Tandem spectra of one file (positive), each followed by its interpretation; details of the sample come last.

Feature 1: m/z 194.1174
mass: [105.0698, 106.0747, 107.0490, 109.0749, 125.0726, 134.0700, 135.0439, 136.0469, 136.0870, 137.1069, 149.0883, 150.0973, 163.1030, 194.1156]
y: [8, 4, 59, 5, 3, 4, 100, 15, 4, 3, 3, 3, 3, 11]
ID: Composition C11H16NO2+; not identified further. This scan alone may not settle the call. Estimated probability 0.98. tR 784 s.
Peak formulas, by exact mass: m/z 105.0698 C8H9+; m/z 107.0490 C7H7O+; m/z 135.0439 C8H7O2+; m/z 194.1156 C11H16NO2+ precursor
Possible structures for C11H16NO2 [M]+ (probability): (4-carboxyphenyl)methyl-trimethylazanium, C[N+](C)(C)Cc1ccc(C(=O)O)cc1: 0.24; something else: 0.76

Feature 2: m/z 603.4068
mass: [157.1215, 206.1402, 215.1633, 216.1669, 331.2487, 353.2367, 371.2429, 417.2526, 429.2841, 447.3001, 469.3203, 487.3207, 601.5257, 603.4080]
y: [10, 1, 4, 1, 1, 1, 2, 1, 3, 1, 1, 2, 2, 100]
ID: Ion C30H60NaO10+, likely [M+Na]+ of C30H60O10; structure open. This scan alone may not settle the call. Estimated probability 0.79. tR 641 s.
Peak formulas, by exact mass: m/z 157.1215 C9H17O2+; m/z 215.1633 C12H23O3+; m/z 487.3207 C24H48NaO8+; m/z 603.4080 C30H60NaO10+ precursor

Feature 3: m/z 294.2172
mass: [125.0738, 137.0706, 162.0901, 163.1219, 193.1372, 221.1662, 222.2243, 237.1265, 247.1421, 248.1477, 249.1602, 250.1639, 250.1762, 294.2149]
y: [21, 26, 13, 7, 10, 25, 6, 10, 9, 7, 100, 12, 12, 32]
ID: By mass alone: 163.1219 C10H15N2+, 137.0706 C7H9N2O+. Candidate ion formulas, none certain: C16H28N3O2+ (33% of fragment height). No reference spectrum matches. tR 761 s.

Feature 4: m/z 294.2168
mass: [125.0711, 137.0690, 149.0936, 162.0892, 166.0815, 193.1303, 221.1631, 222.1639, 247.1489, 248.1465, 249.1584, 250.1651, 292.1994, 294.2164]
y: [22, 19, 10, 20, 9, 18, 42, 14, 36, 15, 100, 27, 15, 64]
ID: Best ion formula, uncertain: C16H28N3O2+. This scan alone may not settle the call. tR 664 s.

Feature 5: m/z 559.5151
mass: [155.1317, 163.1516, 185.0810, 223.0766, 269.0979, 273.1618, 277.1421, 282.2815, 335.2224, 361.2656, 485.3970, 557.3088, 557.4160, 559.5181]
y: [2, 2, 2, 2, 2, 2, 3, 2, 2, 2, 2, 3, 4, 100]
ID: Composition C34H68N2NaO2+; not identified further. This ion alone may not settle the call. tR 652 s.

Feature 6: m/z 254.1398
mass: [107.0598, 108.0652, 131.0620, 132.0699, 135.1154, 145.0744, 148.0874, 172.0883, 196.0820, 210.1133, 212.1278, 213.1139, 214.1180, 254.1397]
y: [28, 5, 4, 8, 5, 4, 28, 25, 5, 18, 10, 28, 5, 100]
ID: Composition C14H16N5+; not identified further. This scan alone may not settle the call. tR 784 s.

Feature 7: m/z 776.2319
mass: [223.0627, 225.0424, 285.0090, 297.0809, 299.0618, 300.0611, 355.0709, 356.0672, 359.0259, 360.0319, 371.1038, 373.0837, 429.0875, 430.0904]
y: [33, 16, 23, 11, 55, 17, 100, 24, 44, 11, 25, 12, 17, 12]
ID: Reads as siloxane background ion. Estimated probability 0.95. tR 664 s.

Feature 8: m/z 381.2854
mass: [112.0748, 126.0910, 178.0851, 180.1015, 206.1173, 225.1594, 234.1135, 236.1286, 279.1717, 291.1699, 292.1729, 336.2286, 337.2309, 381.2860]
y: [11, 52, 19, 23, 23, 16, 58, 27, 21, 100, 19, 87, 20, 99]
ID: Ion C20H37N4O3+, likely [M+H]+ of C20H36N4O3; structure open. Estimated probability 0.83. tR 786 s.
Peak formulas, by exact mass: m/z 112.0748 C6H10NO+; m/z 126.0910 C7H12NO+; m/z 178.0851 C10H12NO2+; m/z 180.1015 C10H14NO2+; m/z 206.1173 C12H16NO2+; m/z 225.1594 C12H21N2O2+; m/z 236.1286 C13H18NO3+; m/z 336.2286 C18H30N3O3+; m/z 381.2860 C20H37N4O3+ precursor
Possible structures for C20H36N4O3 [M+H]+ (probability): CCCCN1C(=O)C(CC(=O)NCCCN(C)C)CC(C(=O)N(C)C)=C1C: 0.11; something else: 0.89

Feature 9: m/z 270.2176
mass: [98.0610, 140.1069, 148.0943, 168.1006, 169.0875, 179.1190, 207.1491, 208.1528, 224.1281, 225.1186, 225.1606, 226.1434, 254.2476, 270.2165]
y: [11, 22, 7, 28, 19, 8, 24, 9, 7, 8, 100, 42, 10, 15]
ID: Best ion formula, uncertain: C14H28N3O2+. This scan alone may not settle the call. tR 689 s.

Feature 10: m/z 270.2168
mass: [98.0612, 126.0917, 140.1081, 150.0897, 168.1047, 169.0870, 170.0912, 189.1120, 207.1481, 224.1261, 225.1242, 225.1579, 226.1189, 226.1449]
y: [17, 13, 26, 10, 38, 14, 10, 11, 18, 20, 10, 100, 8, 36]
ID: Composition C14H28N3O2+; not identified further. This scan alone may not settle the call. tR 653 s.

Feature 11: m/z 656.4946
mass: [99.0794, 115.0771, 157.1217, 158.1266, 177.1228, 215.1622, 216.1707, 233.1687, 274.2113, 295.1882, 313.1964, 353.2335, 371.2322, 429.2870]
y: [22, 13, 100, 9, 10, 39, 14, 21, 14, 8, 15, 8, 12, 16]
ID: Best ion formula, uncertain: C33H70NO11+. tR 679 s.

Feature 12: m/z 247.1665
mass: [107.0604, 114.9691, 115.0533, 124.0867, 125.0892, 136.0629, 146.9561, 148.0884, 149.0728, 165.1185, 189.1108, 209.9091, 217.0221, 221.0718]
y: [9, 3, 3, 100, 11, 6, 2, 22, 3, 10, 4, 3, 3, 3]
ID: Composition C12H19N6+; not identified further. This scan alone may not settle the call. Estimated probability 0.97. tR 787 s.
Peak formulas, by exact mass: m/z 107.0604 C6H7N2+; m/z 124.0867 C6H10N3+

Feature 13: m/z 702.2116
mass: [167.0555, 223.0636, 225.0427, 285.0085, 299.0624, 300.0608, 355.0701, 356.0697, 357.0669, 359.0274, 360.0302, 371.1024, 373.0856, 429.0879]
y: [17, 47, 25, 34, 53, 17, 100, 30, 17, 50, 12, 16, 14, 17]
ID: Reads as siloxane background ion. Estimated probability 0.95. tR 635 s.

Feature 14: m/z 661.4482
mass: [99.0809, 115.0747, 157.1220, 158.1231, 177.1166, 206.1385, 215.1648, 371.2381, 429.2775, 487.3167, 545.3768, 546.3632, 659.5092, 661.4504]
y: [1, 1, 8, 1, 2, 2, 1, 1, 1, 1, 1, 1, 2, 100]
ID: By mass alone: 157.1220 C9H17O2+, 99.0809 C6H11O+. Formula: undetermined. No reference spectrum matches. tR 679 s.

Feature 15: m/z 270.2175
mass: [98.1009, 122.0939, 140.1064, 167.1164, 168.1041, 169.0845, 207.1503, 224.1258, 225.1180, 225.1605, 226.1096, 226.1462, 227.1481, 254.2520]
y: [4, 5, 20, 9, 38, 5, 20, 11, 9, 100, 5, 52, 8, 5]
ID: Composition C14H28N3O2+; not identified further. This scan alone may not settle the call. tR 720 s.

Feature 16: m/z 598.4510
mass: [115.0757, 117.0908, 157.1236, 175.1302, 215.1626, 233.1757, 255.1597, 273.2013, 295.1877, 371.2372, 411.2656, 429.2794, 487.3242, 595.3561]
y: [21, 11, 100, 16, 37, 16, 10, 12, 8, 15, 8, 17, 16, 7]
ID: Best ion formula, uncertain: C30H64NO10+. This ion alone may not settle the call. tR 642 s.

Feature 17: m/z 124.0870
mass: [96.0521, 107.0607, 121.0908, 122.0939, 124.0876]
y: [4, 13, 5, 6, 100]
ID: Composition C6H10N3+; not identified further. May be an in-source fragment. tR 785 s.

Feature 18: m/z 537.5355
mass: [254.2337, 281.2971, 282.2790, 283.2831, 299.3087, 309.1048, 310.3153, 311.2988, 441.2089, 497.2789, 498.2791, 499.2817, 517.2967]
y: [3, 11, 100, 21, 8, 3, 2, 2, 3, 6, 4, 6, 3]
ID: Tentatively N-[2-(hexadecanoylamino)ethyl]hexadecanamide, CCCCCCCCCCCCCCCC(=O)NCCNC(=O)CCCCCCCCCCCCCCC or a related isomer (C34H68N2O2, [M+H]+). Likely class: Fatty Acyls. This scan alone may not settle the call. Estimated probability 0.67. tR 669 s.
Peak formulas, by exact mass: m/z 282.2790 C18H36NO+
Possible structures for C34H68N2O2 [M+H]+ (probability): N-[2-(hexadecanoylamino)ethyl]hexadecanamide, CCCCCCCCCCCCCCCC(=O)NCCNC(=O)CCCCCCCCCCCCCCC: 0.67; something else: 0.33

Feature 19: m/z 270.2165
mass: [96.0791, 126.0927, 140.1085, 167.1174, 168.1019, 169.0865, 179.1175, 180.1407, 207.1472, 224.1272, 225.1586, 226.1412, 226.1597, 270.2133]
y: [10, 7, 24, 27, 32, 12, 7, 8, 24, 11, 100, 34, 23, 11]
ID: Ion C14H28N3O2+, likely [M+H]+ of C14H27N3O2; structure open. This scan alone may not settle the call. Estimated probability 0.80. tR 753 s.
Peak formulas, by exact mass: m/z 167.1174 C9H15N2O+; m/z 168.1019 C9H14NO2+; m/z 225.1586 C12H21N2O2+

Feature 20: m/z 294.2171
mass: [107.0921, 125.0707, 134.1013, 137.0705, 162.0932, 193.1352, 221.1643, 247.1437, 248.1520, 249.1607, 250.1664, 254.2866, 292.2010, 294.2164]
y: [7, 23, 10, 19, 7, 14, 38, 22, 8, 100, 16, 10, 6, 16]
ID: By mass alone: 137.0705 C7H9N2O+, 125.0707 C6H9N2O+. Formula: undetermined. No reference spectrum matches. tR 697 s.

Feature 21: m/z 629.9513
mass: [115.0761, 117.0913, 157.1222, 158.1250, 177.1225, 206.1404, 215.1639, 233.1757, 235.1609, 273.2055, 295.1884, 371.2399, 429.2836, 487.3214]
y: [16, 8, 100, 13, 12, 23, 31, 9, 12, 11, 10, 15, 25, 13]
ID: By mass alone: 157.1222 C9H17O2+, 117.0913 C6H13O2+. Formula: undetermined. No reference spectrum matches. tR 659 s.

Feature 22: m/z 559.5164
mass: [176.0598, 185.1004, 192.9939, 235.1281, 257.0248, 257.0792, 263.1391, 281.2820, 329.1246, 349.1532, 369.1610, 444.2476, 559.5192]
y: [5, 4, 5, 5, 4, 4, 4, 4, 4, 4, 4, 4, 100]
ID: Composition C34H68N2NaO2+; not identified further. This ion alone may not settle the call. tR 692 s.

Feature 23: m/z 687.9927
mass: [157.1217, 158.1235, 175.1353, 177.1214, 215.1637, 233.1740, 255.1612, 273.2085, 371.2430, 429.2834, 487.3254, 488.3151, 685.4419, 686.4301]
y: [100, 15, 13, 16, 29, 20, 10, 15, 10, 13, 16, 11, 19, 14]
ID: By mass alone: 157.1217 C9H17O2+. Formula: undetermined. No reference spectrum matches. tR 700 s.

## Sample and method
Instrument: maXis
Extract: methanol-water (4:1)
Medium: BHI with XAD16
Run type: medium control
Method: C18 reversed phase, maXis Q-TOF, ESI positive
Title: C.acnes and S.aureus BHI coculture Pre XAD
